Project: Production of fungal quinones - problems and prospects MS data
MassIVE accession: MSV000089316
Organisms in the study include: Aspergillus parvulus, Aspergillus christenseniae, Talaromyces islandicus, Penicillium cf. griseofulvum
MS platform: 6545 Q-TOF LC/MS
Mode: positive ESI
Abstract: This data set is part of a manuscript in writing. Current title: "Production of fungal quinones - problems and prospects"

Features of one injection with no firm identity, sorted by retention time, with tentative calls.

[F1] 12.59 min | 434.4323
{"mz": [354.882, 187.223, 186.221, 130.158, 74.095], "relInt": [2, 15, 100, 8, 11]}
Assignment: Small ions: 130.158 C8H20N+, 74.095 C4H12N+.

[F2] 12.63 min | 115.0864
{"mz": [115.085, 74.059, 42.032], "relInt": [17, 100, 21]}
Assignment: Tentative composition C5H11N2O+. This scan alone may not settle the call.
Peak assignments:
  42.032 C2H4N+ (C3H7NO lost)
  74.059 C3H8NO+ (C2H3N lost)
  115.085 precursor

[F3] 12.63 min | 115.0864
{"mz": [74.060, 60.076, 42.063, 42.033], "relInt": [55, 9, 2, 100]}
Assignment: Tentative composition C5H11N2O+. This scan alone may not settle the call.
Peak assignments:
  42.033 C2H4N+ (C3H7NO lost)
  74.060 C3H8NO+ (C2H3N lost)

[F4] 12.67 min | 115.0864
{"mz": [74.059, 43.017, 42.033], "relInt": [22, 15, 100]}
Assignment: Tentative composition C5H11N2O+.
Peak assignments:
  42.033 C2H4N+ (C3H7NO lost)
  43.017 C2H3O+ (C3H8N2 lost)
  74.059 C3H8NO+ (C2H3N lost)

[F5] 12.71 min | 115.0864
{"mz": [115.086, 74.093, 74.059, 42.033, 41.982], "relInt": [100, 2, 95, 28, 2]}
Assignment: Tentative composition C5H11N2O+. This scan alone may not settle the call.
Peak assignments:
  42.033 C2H4N+ (C3H7NO lost)
  74.059 C3H8NO+ (C2H3N lost)
  115.086 precursor

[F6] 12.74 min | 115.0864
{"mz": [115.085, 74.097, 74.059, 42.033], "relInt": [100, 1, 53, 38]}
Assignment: Tentative composition C5H11N2O+. This scan alone may not settle the call.
Peak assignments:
  42.033 C2H4N+ (C3H7NO lost)
  74.059 C3H8NO+ (C2H3N lost)
  115.085 precursor

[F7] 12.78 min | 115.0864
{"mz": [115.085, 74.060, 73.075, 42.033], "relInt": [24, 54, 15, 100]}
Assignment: Tentative composition C5H11N2O+.
Peak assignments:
  42.033 C2H4N+ (C3H7NO lost)
  73.075 C3H9N2+ (C2H2O lost)
  74.060 C3H8NO+ (C2H3N lost)
  115.085 precursor

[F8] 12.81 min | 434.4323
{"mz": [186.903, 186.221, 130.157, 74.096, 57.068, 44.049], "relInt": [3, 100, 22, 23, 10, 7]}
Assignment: Small ions: 74.096 C4H12N+, 44.049 C2H6N+.

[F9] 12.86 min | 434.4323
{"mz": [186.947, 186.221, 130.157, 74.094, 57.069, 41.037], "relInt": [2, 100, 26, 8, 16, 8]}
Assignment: Small ions: 130.157 C8H20N+, 57.069 C4H9+.

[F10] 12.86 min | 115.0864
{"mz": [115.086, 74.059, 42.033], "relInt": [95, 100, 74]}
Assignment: Tentative composition C5H11N2O+. This scan alone may not settle the call.
Peak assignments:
  42.033 C2H4N+ (C3H7NO lost)
  74.059 C3H8NO+ (C2H3N lost)
  115.086 precursor

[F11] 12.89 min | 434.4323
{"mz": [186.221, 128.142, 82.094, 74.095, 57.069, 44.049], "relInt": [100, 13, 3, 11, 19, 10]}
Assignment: Small ions: 128.142 C8H18N+, 74.095 C4H12N+, 57.069 C4H9+, 44.049 C2H6N+.

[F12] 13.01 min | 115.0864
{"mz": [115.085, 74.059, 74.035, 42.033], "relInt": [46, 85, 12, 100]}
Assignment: Tentative composition C5H11N2O+. This scan alone may not settle the call.
Peak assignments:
  42.033 C2H4N+ (C3H7NO lost)
  74.059 C3H8NO+ (C2H3N lost)
  115.085 precursor

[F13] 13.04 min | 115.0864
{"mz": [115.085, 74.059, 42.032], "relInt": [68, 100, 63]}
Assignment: The ion is C5H11N2O+. This scan alone may not settle the call.
Peak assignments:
  42.032 C2H4N+ (C3H7NO lost)
  74.059 C3H8NO+ (C2H3N lost)
  115.085 precursor

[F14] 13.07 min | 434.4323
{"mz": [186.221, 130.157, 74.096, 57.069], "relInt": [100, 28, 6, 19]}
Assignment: Small ions: 130.157 C8H20N+, 74.096 C4H12N+, 57.069 C4H9+.

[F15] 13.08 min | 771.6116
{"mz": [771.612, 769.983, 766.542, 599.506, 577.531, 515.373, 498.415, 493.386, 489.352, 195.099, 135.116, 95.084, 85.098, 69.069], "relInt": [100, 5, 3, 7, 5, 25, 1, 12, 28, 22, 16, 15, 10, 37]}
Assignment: Small ions: 135.116 C10H15+, 69.069 C5H9+.
